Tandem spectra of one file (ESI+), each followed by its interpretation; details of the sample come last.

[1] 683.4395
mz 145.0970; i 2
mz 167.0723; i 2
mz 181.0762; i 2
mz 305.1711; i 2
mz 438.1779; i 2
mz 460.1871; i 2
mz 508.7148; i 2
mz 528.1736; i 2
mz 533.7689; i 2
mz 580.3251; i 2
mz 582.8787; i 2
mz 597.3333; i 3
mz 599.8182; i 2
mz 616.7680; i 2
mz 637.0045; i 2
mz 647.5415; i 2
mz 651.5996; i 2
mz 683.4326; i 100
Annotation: Best ion formula, uncertain: C35H64NaO11+. Another ion of the same compound would help confirm this. RT = 6.1 min

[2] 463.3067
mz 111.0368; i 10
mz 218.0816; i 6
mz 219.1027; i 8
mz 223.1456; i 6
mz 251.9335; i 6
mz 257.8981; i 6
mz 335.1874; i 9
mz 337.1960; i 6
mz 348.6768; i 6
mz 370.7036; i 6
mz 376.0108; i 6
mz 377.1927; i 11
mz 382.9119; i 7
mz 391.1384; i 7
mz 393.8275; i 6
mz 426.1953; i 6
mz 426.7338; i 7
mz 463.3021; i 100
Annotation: Best ion formula, uncertain: C25H44NaO6+. Another ion of the same compound would help confirm this. RT = 6.3 min

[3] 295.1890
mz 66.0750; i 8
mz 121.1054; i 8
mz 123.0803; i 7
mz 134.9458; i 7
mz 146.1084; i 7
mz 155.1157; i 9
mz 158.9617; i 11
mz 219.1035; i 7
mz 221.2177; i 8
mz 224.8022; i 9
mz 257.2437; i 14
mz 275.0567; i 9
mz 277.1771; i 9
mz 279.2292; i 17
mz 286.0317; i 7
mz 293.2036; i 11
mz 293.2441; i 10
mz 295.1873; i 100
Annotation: Best ion formula, uncertain: C17H27O4+. This scan alone may not settle the call. RT = 5.0 min

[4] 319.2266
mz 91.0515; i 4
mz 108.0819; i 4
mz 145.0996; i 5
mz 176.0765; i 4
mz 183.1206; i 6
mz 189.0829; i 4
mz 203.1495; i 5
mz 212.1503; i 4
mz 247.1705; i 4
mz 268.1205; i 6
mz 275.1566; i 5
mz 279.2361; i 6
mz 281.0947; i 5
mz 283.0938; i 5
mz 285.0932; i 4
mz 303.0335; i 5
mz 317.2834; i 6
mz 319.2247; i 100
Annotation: Best ion formula, uncertain: C20H31O3+. RT = 5.2 min

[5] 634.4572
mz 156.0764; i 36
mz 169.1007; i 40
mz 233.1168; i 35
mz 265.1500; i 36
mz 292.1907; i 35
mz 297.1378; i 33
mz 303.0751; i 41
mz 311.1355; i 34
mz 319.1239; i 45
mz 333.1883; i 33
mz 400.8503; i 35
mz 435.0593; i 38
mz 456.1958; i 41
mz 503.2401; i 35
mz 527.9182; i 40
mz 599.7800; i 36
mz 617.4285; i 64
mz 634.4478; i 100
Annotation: Best ion formula, uncertain: C33H64NO10+. This scan alone may not settle the call. RT = 6.1 min

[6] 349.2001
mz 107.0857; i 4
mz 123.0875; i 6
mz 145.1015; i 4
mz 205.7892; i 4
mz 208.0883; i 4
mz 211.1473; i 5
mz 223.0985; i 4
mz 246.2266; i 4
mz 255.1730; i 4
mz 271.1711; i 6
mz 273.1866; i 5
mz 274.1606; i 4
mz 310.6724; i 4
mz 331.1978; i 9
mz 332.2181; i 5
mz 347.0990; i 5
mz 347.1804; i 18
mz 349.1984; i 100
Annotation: Best ion formula, uncertain: C18H30NaO5+. This scan alone may not settle the call. RT = 3.6 min

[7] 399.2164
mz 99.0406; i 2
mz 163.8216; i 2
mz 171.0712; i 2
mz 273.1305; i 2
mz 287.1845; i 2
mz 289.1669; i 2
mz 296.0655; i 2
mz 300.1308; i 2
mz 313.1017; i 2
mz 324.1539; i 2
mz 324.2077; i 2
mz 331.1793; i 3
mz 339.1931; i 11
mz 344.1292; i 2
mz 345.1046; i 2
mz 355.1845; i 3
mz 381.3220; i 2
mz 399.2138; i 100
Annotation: Best ion formula, uncertain: C22H32NaO5+. This scan alone may not settle the call. RT = 4.3 min

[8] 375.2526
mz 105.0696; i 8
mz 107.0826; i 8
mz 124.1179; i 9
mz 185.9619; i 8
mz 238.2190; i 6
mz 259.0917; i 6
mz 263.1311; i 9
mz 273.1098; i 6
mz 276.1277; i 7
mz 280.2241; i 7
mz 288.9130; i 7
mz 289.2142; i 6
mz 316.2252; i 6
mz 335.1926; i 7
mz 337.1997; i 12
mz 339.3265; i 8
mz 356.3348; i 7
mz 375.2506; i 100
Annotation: Best ion formula, uncertain: C21H36NaO4+. Another ion of the same compound would help confirm this. RT = 6.3 min

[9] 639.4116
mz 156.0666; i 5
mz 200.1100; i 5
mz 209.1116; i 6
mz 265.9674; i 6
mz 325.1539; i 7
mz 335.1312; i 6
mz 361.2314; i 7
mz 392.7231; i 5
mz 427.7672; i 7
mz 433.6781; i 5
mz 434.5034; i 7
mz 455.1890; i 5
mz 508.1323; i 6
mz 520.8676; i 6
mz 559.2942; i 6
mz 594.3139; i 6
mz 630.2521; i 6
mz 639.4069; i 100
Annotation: Best ion formula, uncertain: C33H60NaO10+. Another ion of the same compound would help confirm this. RT = 6.1 min

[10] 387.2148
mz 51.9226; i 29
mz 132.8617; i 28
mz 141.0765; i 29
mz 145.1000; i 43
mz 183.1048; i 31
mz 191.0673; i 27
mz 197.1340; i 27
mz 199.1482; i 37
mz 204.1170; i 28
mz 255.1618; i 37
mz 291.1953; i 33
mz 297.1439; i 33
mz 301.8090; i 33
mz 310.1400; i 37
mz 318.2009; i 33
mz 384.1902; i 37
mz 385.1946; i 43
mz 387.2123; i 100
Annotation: Best ion formula, uncertain: C21H32NaO5+. RT = 3.6 min

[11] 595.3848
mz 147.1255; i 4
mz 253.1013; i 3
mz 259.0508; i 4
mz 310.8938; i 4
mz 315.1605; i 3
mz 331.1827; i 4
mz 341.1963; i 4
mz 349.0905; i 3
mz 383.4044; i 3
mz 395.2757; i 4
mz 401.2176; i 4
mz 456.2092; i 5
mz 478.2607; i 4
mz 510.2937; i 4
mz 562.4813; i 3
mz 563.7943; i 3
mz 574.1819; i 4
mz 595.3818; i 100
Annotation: Best ion formula, uncertain: C31H56NaO9+. Another ion of the same compound would help confirm this. RT = 6.2 min

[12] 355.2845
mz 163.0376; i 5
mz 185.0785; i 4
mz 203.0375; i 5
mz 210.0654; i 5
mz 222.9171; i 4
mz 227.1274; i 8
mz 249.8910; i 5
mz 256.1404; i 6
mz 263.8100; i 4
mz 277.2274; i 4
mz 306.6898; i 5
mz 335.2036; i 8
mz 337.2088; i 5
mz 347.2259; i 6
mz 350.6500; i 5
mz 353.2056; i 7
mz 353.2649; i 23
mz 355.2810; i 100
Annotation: Best ion formula, uncertain: C21H39O4+. Another ion of the same compound would help confirm this. RT = 6.3 min

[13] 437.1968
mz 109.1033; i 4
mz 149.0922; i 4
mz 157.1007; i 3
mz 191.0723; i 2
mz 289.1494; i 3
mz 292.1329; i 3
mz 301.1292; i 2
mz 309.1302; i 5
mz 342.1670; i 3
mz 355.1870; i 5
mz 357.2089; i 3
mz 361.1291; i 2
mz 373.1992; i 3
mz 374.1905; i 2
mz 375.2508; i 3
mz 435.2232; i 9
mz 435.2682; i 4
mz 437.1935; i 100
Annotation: Best ion formula, uncertain: C24H30NaO6+. Another ion of the same compound would help confirm this. RT = 3.7 min

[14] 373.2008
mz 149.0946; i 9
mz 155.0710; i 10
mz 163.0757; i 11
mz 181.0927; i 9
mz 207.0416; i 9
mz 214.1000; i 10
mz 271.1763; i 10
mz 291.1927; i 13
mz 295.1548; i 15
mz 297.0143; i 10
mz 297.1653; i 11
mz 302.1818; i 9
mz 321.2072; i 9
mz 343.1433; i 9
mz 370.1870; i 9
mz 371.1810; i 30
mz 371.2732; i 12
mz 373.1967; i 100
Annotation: Best ion formula, uncertain: C22H29O5+. RT = 3.5 min

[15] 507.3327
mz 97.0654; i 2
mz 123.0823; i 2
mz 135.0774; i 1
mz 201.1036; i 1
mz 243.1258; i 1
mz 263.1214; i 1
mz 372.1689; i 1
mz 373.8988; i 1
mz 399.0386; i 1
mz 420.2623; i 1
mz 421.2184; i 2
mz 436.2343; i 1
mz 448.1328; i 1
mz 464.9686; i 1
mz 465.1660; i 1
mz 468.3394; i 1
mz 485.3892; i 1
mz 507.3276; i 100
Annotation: Best ion formula, uncertain: C29H47O7+. This scan alone may not settle the call. RT = 6.3 min

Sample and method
Source: Cyanobacteria
Acquired on: maXis
Study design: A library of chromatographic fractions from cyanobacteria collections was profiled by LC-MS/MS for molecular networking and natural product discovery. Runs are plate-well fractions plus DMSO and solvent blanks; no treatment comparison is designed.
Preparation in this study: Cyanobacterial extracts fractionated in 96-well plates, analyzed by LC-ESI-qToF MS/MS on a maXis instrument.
This injection: method: LC-ESI-qToF MS/MS, maXis
Data set: Cyanobacteria
Accession: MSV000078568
